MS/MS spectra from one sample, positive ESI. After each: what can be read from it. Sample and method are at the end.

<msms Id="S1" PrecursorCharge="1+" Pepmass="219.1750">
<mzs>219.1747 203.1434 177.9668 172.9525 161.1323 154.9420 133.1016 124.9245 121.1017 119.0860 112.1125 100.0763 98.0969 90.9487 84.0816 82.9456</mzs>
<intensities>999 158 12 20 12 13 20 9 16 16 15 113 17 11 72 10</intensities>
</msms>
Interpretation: Small ions: 133.1016 C10H13+, 121.1017 C9H13+, 119.0860 C9H11+. Retention time: 4.1 min.

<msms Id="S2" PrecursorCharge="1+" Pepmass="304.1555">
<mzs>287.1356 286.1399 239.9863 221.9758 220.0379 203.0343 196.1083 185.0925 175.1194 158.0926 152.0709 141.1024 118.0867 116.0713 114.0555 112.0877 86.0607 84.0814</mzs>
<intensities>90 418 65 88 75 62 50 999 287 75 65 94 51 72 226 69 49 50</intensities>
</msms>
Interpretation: Small ions: 152.0709 C8H10NO2+, 118.0867 C5H12NO2+, 116.0713 C5H10NO2+, 114.0555 C5H8NO2+, 112.0877 C5H10N3+. Retention time: 0.6 min.

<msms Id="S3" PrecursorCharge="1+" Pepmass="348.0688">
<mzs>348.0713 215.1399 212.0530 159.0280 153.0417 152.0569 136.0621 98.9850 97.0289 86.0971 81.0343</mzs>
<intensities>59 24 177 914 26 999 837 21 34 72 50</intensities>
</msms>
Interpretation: Small ions: 136.0621 C5H6N5+, 86.0971 C5H12N+. Often a marker: 136.0621 (protonated adenine); isomers are possible. Retention time: 0.8 min.

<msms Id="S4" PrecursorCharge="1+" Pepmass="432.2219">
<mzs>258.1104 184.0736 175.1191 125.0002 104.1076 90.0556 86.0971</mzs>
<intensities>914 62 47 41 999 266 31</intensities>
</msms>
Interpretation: Small ions: 104.1076 C5H14NO+, 90.0556 C3H8NO2+. Often a marker: 104.1076 (choline); isomers are possible. Retention time: 0.6 min.

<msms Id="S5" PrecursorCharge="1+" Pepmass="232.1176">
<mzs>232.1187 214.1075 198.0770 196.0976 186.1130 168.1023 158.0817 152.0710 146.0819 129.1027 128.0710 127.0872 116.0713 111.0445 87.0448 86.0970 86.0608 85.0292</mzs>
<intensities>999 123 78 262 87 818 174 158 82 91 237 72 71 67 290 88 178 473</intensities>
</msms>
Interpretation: Best ion formula, uncertain: C10H18NO5+. Retention time: 0.7 min.
Peak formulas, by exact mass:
- 85.0292 = C4H5O2+
- 86.0608 = C4H8NO+
- 86.0970 = C5H12N+
- 87.0448 = C4H7O2+
- 111.0445 = C6H7O2+
- 116.0713 = C5H10NO2+
- 128.0710 = C6H10NO2+
- 146.0819 = C6H12NO3+ loss of C4H6O2
- 152.0710 = C8H10NO2+ loss of C2H8O3
- 158.0817 = C7H12NO3+ loss of C3H6O2
- 168.1023 = C9H14NO2+ loss of CH2O2 + H2O
- 186.1130 = C9H16NO3+ loss of CH2O2
- 196.0976 = C10H14NO3+ loss of 2 H2O
- 198.0770 = C9H12NO4+ loss of CH6O
- 214.1075 = C10H16NO4+ loss of H2O
- 232.1187 = precursor

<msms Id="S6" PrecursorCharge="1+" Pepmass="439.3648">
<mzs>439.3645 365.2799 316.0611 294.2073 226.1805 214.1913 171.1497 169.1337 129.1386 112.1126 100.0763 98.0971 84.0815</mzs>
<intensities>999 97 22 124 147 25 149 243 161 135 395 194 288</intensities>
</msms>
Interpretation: Small ions: 171.1497 C9H19N2O+, 112.1126 C7H14N+, 100.0763 C5H10NO+, 98.0971 C6H12N+, 84.0815 C5H10N+. Often a marker: 84.0815 (lysine or pipecolate immonium); isomers are possible. Retention time: 4.0 min.

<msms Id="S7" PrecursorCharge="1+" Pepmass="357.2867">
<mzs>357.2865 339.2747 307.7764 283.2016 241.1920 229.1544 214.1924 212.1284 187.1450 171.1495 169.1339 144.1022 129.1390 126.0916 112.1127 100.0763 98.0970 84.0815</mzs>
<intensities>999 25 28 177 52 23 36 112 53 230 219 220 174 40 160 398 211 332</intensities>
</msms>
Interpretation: Best ion formula, uncertain: C18H37N4O3+. Retention time: 3.1 min.
Peak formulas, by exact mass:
- 84.0815 = C5H10N+
- 98.0970 = C6H12N+
- 100.0763 = C5H10NO+
- 112.1127 = C7H14N+
- 126.0916 = C7H12NO+
- 129.1390 = C7H17N2+
- 144.1022 = C7H14NO2+
- 169.1339 = C9H17N2O+
- 171.1495 = C9H19N2O+
- 187.1450 = C9H19N2O2+
- 212.1284 = C11H18NO3+
- 214.1924 = C11H24N3O+
- 241.1920 = C13H25N2O2+
- 357.2865 = precursor
Candidates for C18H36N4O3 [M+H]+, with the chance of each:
- 0.11 CC(=O)CCCC(=O)NCCCNCCCCNCCCNC(C)=O (in silico)
- 0.03 O=C(O)CCCCC1CC(=O)NCCCNCCCCNCCCN1 (in silico)
- 0.86 other

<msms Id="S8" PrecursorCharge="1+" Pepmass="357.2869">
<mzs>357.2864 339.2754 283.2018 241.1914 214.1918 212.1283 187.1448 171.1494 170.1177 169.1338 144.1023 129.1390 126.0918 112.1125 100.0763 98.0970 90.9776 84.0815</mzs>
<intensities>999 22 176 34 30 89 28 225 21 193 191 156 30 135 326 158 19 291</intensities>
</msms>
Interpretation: Best ion formula, uncertain: C18H37N4O3+. Retention time: 2.5 min.
Peak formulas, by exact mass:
- 84.0815 = C5H10N+
- 98.0970 = C6H12N+
- 100.0763 = C5H10NO+
- 112.1125 = C7H14N+
- 126.0918 = C7H12NO+
- 129.1390 = C7H17N2+
- 144.1023 = C7H14NO2+
- 169.1338 = C9H17N2O+
- 170.1177 = C9H16NO2+
- 171.1494 = C9H19N2O+
- 187.1448 = C9H19N2O2+
- 214.1918 = C11H24N3O+
- 241.1914 = C13H25N2O2+
- 357.2864 = precursor
Candidates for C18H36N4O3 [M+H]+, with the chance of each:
- 0.11 CC(=O)CCCC(=O)NCCCNCCCCNCCCNC(C)=O (in silico)
- 0.03 O=C(O)CCCCC1CC(=O)NCCCNCCCCNCCCN1 (in silico)
- 0.86 other

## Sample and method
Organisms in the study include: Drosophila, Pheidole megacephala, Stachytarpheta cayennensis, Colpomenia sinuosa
Mass spectrometer: Q Exactive
Latitude and longitude as deposited: 21.63 N, 158.05 E
Extract: methanol-water (4:1)
Method: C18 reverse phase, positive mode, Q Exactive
Material: insect
Data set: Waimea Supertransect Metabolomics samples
